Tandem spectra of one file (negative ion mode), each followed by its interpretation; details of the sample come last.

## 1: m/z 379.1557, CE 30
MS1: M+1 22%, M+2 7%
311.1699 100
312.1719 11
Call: Tentative composition C18H28NaO5S-. This ion alone may not settle the call. RT 1046 s.

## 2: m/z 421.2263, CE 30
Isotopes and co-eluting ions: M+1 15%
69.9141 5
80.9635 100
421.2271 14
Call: Composition C20H37O7S-; not identified further. Much of the strong signal is not assigned to this ion. RT 1057 s.

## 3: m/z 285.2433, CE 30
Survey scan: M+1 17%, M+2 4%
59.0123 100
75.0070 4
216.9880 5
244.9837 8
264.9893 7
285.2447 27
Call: Composition C17H33O3-; not identified further. Much of the strong signal is not assigned to this ion. RT 1066 s.

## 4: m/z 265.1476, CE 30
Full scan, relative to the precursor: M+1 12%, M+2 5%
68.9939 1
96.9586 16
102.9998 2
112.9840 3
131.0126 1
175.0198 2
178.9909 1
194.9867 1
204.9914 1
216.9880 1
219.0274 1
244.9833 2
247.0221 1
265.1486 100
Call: Ranked ion formulas (unconfirmed): C12H25O4S- (27% of fragment height). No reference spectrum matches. RT 1072 s.

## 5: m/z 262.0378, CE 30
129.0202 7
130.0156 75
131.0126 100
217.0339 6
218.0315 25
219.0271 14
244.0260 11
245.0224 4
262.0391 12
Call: Likely metal adduct ion. RT 1073 s.

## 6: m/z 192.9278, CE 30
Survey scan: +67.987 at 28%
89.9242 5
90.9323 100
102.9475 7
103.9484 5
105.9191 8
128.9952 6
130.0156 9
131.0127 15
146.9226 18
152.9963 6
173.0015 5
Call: Likely inorganic or metal-containing ion. RT 1074 s.

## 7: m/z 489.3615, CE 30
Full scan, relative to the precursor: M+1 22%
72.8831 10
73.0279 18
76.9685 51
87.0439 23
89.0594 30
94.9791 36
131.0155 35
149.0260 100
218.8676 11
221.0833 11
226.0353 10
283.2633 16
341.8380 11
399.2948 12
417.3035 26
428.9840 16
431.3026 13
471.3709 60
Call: No formula scored well. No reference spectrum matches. RT 1082 s.

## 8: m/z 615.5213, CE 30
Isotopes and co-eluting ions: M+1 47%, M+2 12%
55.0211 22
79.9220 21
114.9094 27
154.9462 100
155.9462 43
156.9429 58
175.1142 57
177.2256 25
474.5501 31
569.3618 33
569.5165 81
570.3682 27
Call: Likely inorganic or metal-containing ion. RT 1084 s.

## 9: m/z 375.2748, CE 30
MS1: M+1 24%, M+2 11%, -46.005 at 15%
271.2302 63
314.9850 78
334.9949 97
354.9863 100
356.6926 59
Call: Tentative composition C20H39O6-. Much of the strong signal is not assigned to this ion. RT 1084 s.

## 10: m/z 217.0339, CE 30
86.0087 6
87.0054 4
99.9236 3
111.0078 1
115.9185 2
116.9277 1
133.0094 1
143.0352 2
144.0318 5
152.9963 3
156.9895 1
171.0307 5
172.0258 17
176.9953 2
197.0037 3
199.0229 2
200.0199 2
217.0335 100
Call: Mass differences fit H2O to 199.0229. No formula scored well. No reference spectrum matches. RT 1086 s.

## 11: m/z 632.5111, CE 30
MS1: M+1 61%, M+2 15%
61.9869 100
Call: Likely inorganic or metal-containing ion. RT 1096 s.

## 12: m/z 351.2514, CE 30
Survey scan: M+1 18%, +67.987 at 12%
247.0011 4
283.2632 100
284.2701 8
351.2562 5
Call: Tentative composition C19H36NaO4-. This ion alone may not settle the call. RT 1096 s.

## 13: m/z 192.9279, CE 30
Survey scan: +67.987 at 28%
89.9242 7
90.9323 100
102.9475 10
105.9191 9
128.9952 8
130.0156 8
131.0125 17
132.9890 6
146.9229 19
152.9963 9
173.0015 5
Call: Likely inorganic or metal-containing ion. RT 1096 s.

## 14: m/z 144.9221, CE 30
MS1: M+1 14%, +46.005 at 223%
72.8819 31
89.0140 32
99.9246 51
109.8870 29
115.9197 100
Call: Likely inorganic or metal-containing ion. RT 1103 s.

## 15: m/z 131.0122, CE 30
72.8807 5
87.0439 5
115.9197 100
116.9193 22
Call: Likely inorganic or metal-containing ion. RT 1109 s.

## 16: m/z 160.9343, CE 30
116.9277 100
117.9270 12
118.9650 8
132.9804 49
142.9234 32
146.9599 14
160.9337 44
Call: Likely inorganic or metal-containing ion. RT 1113 s.

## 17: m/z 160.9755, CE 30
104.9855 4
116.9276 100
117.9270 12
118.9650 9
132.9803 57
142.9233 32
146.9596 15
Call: Likely inorganic or metal-containing ion. RT 1116 s.

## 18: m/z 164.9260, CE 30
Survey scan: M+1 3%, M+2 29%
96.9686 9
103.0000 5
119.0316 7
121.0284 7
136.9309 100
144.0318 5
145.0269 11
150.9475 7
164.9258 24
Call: Likely inorganic or metal-containing ion. RT 1118 s.

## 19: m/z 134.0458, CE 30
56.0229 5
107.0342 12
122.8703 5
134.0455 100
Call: Tentative composition C4H8NO4-. RT 1120 s.
Fragment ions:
  134.0455 C4H8NO4- precursor
  107.0342 C3H7O4-

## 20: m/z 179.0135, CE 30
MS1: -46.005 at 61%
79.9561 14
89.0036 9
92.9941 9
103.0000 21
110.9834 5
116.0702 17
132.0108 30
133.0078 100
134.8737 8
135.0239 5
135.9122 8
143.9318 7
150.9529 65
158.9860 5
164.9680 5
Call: Mass differences fit CH2O2 to 133.0078. No formula scored well. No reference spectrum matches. RT 1123 s.

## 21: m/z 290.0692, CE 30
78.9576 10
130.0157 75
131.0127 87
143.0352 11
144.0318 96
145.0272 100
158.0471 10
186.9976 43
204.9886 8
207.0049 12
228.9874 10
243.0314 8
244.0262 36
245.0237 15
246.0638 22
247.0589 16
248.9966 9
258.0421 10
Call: Mass differences fit C2H6O to 244.0262. Ranked ion formulas (unconfirmed): C14H13ClN3O2- (62% of fragment height). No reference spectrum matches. RT 1127 s.

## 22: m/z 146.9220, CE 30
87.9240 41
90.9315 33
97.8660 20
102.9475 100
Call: Likely inorganic or metal-containing ion. RT 1128 s.

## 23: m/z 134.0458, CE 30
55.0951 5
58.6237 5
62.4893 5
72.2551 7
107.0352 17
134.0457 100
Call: Tentative composition C4H8NO4-. This scan alone may not settle the call. RT 1131 s.

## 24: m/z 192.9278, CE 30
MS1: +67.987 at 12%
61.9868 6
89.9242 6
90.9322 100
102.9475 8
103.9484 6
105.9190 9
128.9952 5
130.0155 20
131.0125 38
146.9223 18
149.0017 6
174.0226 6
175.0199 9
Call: Likely inorganic or metal-containing ion. RT 1133 s.

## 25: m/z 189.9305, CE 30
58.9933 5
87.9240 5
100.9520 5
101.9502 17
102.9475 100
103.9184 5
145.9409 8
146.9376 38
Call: Likely inorganic or metal-containing ion. RT 1139 s.

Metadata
Organism or sample type: Homo sapiens
Acquired on: Agilent 6545 QTOF
Study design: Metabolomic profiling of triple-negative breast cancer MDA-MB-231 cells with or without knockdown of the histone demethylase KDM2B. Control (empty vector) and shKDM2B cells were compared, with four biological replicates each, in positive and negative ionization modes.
Run details: extract: 80% methanol; material: breast cancer cells; strain: MDA-MB-231; genotype: control (empty vector); chromatography: Reversed phase; Agilent InfityLab Poroshell 120 SB-C18 (100 x 2.1mm, 2.7um)
Data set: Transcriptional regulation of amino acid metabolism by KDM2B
